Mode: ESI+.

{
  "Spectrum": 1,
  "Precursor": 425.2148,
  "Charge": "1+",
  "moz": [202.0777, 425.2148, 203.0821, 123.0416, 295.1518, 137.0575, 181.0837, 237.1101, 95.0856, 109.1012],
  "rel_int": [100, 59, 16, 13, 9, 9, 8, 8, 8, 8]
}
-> Best ion formula, uncertain: C20H34NaO8+. This spectrum alone may not be enough to confirm it. Estimated probability 0.73. It comes off at 11.0 min.
Fragment ions: m/z 425.2148 precursor; m/z 295.1518 C14H24NaO5+ (loss of C6H10O3); m/z 237.1101 C11H18NaO4+ (loss of C9H16O4); m/z 181.0837 C8H14NaO3+; m/z 137.0575 C6H10NaO2+; m/z 123.0416 C5H8NaO2+; m/z 109.1012 C8H13+; m/z 95.0856 C7H11+

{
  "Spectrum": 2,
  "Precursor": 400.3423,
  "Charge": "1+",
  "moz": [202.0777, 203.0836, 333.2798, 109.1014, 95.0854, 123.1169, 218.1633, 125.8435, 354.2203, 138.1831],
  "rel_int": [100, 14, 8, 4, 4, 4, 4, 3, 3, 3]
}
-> Ion C23H46NO4+, likely [M+NH4]+ of C23H42O4; structure open. It comes off at 11.1 min.

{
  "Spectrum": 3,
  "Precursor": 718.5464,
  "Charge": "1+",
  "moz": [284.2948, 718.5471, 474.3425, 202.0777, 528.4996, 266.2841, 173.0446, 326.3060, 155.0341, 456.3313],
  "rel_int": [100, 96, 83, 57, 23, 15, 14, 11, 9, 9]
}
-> Best ion formula, uncertain: C39H76NO10+. Estimated probability 0.53. It comes off at 11.1 min.
Fragment ions: m/z 718.5471 precursor; m/z 528.4996 C32H66NO4+ (loss of C7H10O6); m/z 474.3425 C25H48NO7+; m/z 456.3313 C25H46NO6+; m/z 326.3060 C20H40NO2+; m/z 284.2948 C18H38NO+; m/z 266.2841 C18H36N+; m/z 173.0446 C7H9O5+; m/z 155.0341 C7H7O4+

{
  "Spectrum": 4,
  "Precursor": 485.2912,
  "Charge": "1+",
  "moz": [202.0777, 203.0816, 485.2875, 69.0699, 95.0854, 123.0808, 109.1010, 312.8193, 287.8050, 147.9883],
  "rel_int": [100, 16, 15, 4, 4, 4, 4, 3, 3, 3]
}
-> Candidate ion formulas, none certain: C30H37N4O2+, score 0.29. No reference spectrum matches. It comes off at 11.2 min.

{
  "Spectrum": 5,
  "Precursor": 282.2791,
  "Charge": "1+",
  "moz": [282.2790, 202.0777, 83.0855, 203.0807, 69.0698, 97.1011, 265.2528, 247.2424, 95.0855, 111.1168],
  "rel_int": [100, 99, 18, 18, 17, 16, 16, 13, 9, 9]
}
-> The ion is C18H36NO+. May be an in-source fragment. It comes off at 11.2 min.

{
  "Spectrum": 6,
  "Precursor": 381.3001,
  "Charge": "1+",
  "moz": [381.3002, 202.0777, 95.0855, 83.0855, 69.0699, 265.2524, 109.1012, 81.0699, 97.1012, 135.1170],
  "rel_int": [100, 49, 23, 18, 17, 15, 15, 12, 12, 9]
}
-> The ion is C23H41O4+. Class: Glycerolipids. Estimated probability 1.00. It comes off at 11.4 min.
Fragment ions: m/z 381.3002 precursor; m/z 265.2524 C18H33O+ (loss of C5H8O3); m/z 135.1170 C10H15+; m/z 109.1012 C8H13+; m/z 97.1012 C7H13+; m/z 95.0855 C7H11+; m/z 83.0855 C6H11+; m/z 81.0699 C6H9+; m/z 69.0699 C5H9+

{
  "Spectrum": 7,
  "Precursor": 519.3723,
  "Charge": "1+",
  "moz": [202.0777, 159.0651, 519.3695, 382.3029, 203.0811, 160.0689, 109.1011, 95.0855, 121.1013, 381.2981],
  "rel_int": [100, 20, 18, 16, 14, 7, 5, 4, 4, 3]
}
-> Fragments with one fitting formula: 159.0651 C7H11O4+, 109.1011 C8H13+. No formula scored well. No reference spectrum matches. It comes off at 11.4 min.

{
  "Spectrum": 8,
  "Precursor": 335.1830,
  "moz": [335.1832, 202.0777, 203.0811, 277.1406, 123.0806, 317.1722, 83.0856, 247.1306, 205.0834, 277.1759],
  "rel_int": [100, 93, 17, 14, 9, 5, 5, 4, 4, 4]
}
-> Best ion formula, uncertain: C17H28NaO5+. This spectrum alone may not be enough to confirm it. It comes off at 11.6 min.

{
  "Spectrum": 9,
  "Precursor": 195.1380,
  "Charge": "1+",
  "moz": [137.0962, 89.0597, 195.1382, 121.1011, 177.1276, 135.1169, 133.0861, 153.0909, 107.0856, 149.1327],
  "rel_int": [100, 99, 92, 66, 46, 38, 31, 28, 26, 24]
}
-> Ion C12H19O2+, likely [M+H]+ of C12H18O2; structure open. Estimated probability 0.85. It comes off at 11.8 min.
Fragment ions: m/z 195.1382 precursor; m/z 177.1276 C12H17O+ (loss of H2O); m/z 153.0909 C9H13O2+ (loss of C3H6); m/z 149.1327 C11H17+ (loss of CH2O2); m/z 137.0962 C9H13O+ (loss of C3H6O); m/z 135.1169 C10H15+ (loss of C2H4O2); m/z 121.1011 C9H13+ (loss of C3H6O2); m/z 107.0856 C8H11+ (loss of C4H8O2)

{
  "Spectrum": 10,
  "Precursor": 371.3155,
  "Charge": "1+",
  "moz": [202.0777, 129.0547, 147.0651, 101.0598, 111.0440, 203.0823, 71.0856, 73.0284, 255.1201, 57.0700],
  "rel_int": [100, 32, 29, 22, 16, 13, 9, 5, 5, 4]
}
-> The ion is C22H43O4+. It comes off at 11.9 min.

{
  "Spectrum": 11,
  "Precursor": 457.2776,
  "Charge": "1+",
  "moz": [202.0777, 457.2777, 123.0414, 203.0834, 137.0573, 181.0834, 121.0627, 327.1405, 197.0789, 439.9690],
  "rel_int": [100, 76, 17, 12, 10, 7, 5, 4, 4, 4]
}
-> Candidate ion formulas, none certain: C22H42NaO8+, score 0.45. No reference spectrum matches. It comes off at 12.3 min.

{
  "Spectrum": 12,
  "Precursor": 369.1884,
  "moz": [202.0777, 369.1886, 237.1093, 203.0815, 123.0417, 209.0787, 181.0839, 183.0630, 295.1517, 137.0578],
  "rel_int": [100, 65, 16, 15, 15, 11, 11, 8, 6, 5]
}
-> Best ion formula, uncertain: C17H30NaO7+. It comes off at 12.5 min.

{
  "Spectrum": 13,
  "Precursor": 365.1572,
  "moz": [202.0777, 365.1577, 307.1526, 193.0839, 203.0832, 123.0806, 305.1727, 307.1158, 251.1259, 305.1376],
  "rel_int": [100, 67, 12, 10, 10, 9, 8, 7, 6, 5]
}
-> Candidate ion formulas, none certain: C17H26NaO7+, score 0.23. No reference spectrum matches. It comes off at 12.8 min.

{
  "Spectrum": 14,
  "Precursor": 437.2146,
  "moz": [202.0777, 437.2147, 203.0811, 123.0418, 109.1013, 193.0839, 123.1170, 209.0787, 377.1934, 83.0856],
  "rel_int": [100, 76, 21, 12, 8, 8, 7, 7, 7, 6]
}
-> Fragments with one fitting formula: 123.1170 C9H15+, 109.1013 C8H13+, 83.0856 C6H11+. No formula scored well. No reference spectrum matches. It comes off at 13.4 min.

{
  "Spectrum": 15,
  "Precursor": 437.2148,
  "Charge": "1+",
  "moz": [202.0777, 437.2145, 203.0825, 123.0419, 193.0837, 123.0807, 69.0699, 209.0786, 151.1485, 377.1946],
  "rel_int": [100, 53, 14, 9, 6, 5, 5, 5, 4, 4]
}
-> Fragments with one fitting formula: 69.0699 C5H9+. No formula scored well. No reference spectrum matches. It comes off at 13.7 min.

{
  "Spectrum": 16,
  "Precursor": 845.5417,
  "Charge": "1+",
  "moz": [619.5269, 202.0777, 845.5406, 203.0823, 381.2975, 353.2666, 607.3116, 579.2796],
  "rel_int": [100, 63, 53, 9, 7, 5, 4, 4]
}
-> Likely the lipid SQDG 34:0 (C43H82O12S, [M+Na]+). Another ion of the same compound would help confirm this. Estimated probability 0.89. It comes off at 13.8 min.
Fragment ions: m/z 845.5406 precursor; m/z 619.5269 C37H72NaO5+; m/z 607.3116 C27H52NaO11S+; m/z 381.2975 C21H42NaO4+; m/z 353.2666 C19H38NaO4+

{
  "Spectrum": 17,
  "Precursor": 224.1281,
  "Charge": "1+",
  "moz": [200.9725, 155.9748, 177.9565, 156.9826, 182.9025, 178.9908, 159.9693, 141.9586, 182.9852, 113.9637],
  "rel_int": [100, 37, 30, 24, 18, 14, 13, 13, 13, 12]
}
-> Best ion formula, uncertain: C12H18NO3+. Another ion of the same compound would help confirm this. Some main peaks are unassigned, so the spectrum may be mixed. It comes off at 14.2 min.

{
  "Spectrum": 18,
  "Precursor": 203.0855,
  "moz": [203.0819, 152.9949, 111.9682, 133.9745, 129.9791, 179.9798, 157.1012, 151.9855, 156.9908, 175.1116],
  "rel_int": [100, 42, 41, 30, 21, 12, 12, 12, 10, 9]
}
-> No formula scored well. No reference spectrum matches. It comes off at 14.2 min.

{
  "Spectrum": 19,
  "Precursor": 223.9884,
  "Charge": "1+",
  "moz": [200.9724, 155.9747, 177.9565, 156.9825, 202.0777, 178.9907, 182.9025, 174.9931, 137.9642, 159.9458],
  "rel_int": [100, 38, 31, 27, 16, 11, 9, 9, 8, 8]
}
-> Reads as inorganic or metal-containing ion. Estimated probability 0.80. It comes off at 14.3 min.

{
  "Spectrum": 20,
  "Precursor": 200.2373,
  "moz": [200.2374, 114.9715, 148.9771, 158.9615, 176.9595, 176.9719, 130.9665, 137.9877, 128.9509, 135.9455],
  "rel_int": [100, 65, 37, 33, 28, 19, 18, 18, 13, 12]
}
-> Best ion formula, uncertain: C13H30N+. This spectrum alone may not be enough to confirm it. Some main peaks are unassigned, so the spectrum may be mixed. It comes off at 14.3 min.

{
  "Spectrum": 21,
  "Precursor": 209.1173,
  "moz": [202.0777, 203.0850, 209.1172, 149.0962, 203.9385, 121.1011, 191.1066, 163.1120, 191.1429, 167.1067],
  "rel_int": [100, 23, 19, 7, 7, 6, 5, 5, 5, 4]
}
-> The ion is C12H17O3+. Some main peaks are unassigned, so the spectrum may be mixed. It comes off at 15.4 min.

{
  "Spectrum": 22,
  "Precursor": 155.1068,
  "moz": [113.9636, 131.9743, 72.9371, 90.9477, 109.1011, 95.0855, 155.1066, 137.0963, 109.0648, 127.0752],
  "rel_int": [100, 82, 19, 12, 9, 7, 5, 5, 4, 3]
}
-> Ion C9H15O2+, likely [M+H]+ of C9H14O2; structure open. Some main peaks are unassigned, so the spectrum may be mixed. It comes off at 15.6 min.

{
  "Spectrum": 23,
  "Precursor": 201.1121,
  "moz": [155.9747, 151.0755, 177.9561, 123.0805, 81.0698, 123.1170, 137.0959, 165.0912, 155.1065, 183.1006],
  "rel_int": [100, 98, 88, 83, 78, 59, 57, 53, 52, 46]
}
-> Ion C10H17O4+, likely [M+H]+ of C10H16O4; structure open. Estimated probability 0.86. It comes off at 16.0 min.
Fragment ions: m/z 183.1006 C10H15O3+ (loss of H2O); m/z 165.0912 C10H13O2+ (loss of 2 H2O); m/z 155.1065 C9H15O2+ (loss of CH2O2); m/z 151.0755 C9H11O2+ (loss of CH6O2); m/z 137.0959 C9H13O+ (loss of CH2O2 + H2O); m/z 123.1170 C9H15+ (loss of CH2O4); m/z 81.0698 C6H9+ (loss of C4H8O4)

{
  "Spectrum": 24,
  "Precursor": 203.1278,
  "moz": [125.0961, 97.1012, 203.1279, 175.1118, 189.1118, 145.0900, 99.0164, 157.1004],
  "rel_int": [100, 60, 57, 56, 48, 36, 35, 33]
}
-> Best ion formula, uncertain: C10H19O4+. Estimated probability 0.75. It comes off at 16.3 min.
Fragment ions: m/z 203.1279 precursor; m/z 189.1118 C9H17O4+ (loss of CH2); m/z 125.0961 C8H13O+ (loss of C2H6O3); m/z 97.1012 C7H13+ (loss of C3H6O4)

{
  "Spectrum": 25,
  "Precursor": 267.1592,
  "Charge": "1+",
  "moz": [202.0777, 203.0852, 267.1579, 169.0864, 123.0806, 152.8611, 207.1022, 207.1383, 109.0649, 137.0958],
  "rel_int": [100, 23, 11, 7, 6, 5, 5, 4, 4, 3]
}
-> Best ion formula, uncertain: C15H23O4+. This spectrum alone may not be enough to confirm it. Some main peaks are unassigned, so the spectrum may be mixed. It comes off at 16.5 min.

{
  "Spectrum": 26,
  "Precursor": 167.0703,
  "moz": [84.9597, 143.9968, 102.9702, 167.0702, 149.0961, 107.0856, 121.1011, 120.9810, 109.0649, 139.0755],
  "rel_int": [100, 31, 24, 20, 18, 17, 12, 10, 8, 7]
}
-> Ion C9H11O3+, likely [M+H]+ of C9H10O3; structure open. Some main peaks are unassigned, so the spectrum may be mixed. It comes off at 16.5 min.

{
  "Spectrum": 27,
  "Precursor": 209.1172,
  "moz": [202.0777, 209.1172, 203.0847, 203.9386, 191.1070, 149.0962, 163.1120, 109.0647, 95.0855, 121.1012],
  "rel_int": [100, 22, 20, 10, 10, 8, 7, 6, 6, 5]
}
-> The ion is C12H17O3+. Some main peaks are unassigned, so the spectrum may be mixed. It comes off at 16.6 min.

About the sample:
Listed for the study as a whole: Synechococcus, environmental samples
Mass spectrometer: Orbitrap Exploris 480
Material: DOM extract with low algal extract (5 ug)
Method: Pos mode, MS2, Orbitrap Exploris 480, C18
Dataset: DOM Interlab Ring Trial LCMS - Lab 26
Keywords: LCMS, DOM, Algal, Interlab
Repository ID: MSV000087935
